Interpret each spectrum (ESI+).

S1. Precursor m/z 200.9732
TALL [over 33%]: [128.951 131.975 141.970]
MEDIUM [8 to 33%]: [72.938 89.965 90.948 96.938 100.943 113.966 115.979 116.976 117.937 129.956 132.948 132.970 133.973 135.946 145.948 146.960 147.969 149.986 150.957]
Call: Likely inorganic or metal-containing ion. tR 12.4 min.

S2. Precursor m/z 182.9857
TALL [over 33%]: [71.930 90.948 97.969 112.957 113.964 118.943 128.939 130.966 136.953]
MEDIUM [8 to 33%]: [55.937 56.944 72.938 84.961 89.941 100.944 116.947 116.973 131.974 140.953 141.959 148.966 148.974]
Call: Likely inorganic or metal-containing ion. tR 12.4 min.

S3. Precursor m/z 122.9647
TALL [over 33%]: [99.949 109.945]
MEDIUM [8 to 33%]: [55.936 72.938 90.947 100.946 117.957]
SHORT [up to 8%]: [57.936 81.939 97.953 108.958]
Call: Likely inorganic or metal-containing ion. tR 12.4 min.

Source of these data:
Acquired on: impact
Study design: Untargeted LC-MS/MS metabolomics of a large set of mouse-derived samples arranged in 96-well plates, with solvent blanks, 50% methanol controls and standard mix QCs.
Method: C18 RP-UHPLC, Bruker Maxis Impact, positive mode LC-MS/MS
Run type: blank
